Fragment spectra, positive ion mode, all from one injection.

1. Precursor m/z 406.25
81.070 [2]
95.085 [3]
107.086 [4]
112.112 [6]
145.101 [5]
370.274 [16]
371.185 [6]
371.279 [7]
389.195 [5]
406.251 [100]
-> Small ions: 145.101 C11H13+, 112.112 C7H14N+, 107.086 C8H11+, 95.085 C7H11+, 81.070 C6H9+. No confident formula. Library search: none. It comes off at 8.5 min.

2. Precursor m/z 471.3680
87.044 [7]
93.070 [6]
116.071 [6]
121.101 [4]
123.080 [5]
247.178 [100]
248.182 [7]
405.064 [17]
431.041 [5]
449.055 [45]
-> Small ions: 116.071 C5H10NO2+, 93.070 C7H9+, 87.044 C4H7O2+. No confident formula. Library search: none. It comes off at 8.5 min.

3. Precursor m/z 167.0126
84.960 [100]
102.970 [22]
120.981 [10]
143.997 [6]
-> Likely calcium adduct ion: CaC5H7N2O2+. (p = 0.89). It comes off at 8.6 min.

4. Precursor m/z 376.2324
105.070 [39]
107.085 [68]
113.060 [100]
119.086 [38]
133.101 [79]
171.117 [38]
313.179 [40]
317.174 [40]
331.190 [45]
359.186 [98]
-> Small ions: 171.117 C13H15+, 133.101 C10H13+, 119.086 C9H11+, 107.085 C8H11+, 105.070 C8H9+. No confident formula. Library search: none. It comes off at 8.6 min.

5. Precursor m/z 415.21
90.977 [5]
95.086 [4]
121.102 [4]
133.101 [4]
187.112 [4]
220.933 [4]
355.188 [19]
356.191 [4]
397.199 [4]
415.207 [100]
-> Small ions: 133.101 C10H13+, 121.102 C9H13+, 95.086 C7H11+. No confident formula. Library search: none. It comes off at 8.6 min.

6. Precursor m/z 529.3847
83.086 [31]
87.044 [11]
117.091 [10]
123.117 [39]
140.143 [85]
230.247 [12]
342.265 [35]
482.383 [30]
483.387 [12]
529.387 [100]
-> Small ions: 140.143 C9H18N+, 123.117 C9H15+, 117.091 C6H13O2+, 87.044 C4H7O2+, 83.086 C6H11+. No confident formula. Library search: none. It comes off at 8.6 min.

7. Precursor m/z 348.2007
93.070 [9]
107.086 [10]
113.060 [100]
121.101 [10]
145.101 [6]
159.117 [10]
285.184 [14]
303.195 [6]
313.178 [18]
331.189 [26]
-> Small ions: 159.117 C12H15+, 145.101 C11H13+, 121.101 C9H13+, 107.086 C8H11+, 93.070 C7H9+. No confident formula. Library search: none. It comes off at 8.6 min.

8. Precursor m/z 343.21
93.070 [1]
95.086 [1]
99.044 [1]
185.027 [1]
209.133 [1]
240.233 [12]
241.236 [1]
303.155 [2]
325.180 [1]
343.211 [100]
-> Small ions: 95.086 C7H11+, 93.070 C7H9+. No confident formula. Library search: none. It comes off at 8.7 min.

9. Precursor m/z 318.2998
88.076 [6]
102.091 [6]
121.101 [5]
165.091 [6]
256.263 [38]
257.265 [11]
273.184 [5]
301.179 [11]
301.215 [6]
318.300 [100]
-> Small ions: 88.076 C4H10NO+. No confident formula. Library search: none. It comes off at 8.7 min.

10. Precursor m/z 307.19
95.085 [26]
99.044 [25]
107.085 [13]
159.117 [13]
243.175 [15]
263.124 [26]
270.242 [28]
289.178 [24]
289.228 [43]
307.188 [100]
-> Small ions: 159.117 C12H15+, 107.085 C8H11+, 99.044 C5H7O2+, 95.085 C7H11+. No confident formula. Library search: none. It comes off at 8.7 min.

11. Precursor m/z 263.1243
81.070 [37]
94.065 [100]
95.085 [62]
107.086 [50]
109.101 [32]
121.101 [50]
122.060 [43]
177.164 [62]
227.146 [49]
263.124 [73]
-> Small ions: 121.101 C9H13+, 109.101 C8H13+, 107.086 C8H11+, 95.085 C7H11+, 94.065 C6H8N+, 81.070 C6H9+. No confident formula. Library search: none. It comes off at 8.7 min.

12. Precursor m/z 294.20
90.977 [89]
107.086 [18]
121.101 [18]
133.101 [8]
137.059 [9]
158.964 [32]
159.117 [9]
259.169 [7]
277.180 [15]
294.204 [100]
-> Small ions: 159.117 C12H15+, 133.101 C10H13+, 121.101 C9H13+, 107.086 C8H11+. No confident formula. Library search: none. It comes off at 8.8 min.

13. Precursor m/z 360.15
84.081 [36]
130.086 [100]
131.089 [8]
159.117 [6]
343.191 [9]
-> Small ions: 159.117 C12H15+, 130.086 C6H12NO2+, 84.081 C5H10N+. No confident formula. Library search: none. It comes off at 8.8 min.

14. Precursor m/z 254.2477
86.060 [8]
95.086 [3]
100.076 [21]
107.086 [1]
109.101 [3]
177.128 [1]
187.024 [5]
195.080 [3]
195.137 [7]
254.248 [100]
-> Small ions: 109.101 C8H13+, 95.086 C7H11+, 86.060 C4H8NO+. No confident formula. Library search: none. It comes off at 8.9 min.

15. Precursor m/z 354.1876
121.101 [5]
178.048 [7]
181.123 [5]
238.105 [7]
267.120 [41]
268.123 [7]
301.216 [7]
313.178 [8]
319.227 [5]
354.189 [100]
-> Small ions: 121.101 C9H13+. No confident formula. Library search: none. It comes off at 9.0 min.

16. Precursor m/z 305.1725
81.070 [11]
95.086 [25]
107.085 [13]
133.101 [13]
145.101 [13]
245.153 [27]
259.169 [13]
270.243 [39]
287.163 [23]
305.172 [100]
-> Small ions: 133.101 C10H13+, 107.085 C8H11+, 95.086 C7H11+, 81.070 C6H9+. No confident formula. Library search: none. It comes off at 9.0 min.

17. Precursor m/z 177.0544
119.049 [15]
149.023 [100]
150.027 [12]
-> No confident formula. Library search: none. It comes off at 9.0 min.

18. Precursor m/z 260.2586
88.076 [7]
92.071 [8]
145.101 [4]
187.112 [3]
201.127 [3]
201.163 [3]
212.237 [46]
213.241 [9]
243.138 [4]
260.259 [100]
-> Small ions: 92.071 C3H10NO2+, 88.076 C4H10NO+. No confident formula. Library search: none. It comes off at 9.1 min.

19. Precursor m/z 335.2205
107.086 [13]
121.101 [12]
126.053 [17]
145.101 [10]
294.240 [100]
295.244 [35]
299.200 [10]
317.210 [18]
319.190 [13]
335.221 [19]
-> Small ions: 145.101 C11H13+, 121.101 C9H13+, 107.086 C8H11+. No confident formula. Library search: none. It comes off at 9.2 min.

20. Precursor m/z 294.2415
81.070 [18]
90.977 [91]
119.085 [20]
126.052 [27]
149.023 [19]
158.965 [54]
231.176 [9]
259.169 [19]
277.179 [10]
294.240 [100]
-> Small ions: 119.085 C9H11+, 81.070 C6H9+. No confident formula. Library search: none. It comes off at 9.2 min.

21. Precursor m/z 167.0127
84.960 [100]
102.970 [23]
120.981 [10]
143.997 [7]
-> Reads as inorganic or metal-containing ion. (p = 0.80). It comes off at 9.2 min.

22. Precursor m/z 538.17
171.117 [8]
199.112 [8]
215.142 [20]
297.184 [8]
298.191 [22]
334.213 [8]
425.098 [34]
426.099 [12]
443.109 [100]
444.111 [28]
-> Small ions: 171.117 C13H15+. No confident formula. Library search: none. It comes off at 9.2 min.

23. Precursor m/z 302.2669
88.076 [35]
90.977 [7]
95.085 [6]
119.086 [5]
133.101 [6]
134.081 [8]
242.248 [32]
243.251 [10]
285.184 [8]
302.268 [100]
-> Small ions: 134.081 C5H12NO3+, 95.085 C7H11+, 88.076 C4H10NO+. No confident formula. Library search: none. It comes off at 9.2 min.

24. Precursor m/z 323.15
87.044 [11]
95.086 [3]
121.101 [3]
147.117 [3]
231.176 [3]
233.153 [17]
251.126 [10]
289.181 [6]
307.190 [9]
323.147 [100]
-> Small ions: 147.117 C11H15+, 121.101 C9H13+, 95.086 C7H11+, 87.044 C4H7O2+. No confident formula. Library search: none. It comes off at 9.3 min.

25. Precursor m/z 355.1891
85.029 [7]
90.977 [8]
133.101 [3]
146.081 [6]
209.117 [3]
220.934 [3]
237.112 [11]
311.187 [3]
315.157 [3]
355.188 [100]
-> Small ions: 146.081 C6H12NO3+, 133.101 C10H13+, 85.029 C4H5O2+. No confident formula. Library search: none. It comes off at 9.3 min.

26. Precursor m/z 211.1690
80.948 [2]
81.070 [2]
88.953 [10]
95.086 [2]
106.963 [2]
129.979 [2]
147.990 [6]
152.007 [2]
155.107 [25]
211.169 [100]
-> Small ions: 155.107 C9H15O2+, 95.086 C7H11+, 81.070 C6H9+. No confident formula. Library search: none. It comes off at 9.3 min.

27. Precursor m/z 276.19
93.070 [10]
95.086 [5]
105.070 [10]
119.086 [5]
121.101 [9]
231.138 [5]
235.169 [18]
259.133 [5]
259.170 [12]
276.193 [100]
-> No confident formula. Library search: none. It comes off at 9.3 min.

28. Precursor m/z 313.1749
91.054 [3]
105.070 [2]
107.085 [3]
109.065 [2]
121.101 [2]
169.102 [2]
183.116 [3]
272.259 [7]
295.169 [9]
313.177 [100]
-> Small ions: 169.102 C13H13+, 121.101 C9H13+, 109.065 C7H9O+, 107.085 C8H11+, 105.070 C8H9+, 91.054 C7H7+. No confident formula. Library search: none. It comes off at 9.3 min.

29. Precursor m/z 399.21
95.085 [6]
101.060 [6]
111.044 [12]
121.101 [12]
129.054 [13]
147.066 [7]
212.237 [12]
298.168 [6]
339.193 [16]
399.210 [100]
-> Small ions: 121.101 C9H13+, 111.044 C6H7O2+, 95.085 C7H11+. No confident formula. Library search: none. It comes off at 9.3 min.

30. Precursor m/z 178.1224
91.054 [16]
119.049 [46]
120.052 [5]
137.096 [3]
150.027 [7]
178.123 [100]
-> Small ions: 91.054 C7H7+. No confident formula. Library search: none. It comes off at 9.4 min.

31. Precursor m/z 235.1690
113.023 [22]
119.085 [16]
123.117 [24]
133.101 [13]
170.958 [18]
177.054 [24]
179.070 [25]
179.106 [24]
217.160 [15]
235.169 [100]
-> Small ions: 133.101 C10H13+, 123.117 C9H15+, 119.085 C9H11+. No confident formula. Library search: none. It comes off at 9.4 min.

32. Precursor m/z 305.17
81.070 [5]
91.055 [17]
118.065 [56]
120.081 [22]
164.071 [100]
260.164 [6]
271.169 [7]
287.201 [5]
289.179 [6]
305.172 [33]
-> Small ions: 120.081 C8H10N+, 118.065 C8H8N+, 91.055 C7H7+, 81.070 C6H9+. No confident formula. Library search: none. It comes off at 9.4 min.

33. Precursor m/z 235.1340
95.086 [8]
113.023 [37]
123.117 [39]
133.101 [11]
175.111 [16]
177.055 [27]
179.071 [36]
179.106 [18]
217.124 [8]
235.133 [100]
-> Small ions: 133.101 C10H13+, 123.117 C9H15+, 113.023 C5H5O3+, 95.086 C7H11+. No confident formula. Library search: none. It comes off at 9.4 min.

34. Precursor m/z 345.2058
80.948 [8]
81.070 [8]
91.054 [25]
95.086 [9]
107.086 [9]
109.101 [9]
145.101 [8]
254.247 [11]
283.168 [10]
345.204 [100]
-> Small ions: 145.101 C11H13+, 109.101 C8H13+, 107.086 C8H11+, 95.086 C7H11+, 91.054 C7H7+, 81.070 C6H9+. No confident formula. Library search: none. It comes off at 9.4 min.

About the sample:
Source given for the study: environmental samples
Instrument: Q Exactive
Preparation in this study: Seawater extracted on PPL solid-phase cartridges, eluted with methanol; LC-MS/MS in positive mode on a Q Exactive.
This injection: method: positive mode; material: seawater dissolved organic matter; extract: PPL solid-phase extraction
Data set: Marine DOM Hawaii K-Bay Survey
MassIVE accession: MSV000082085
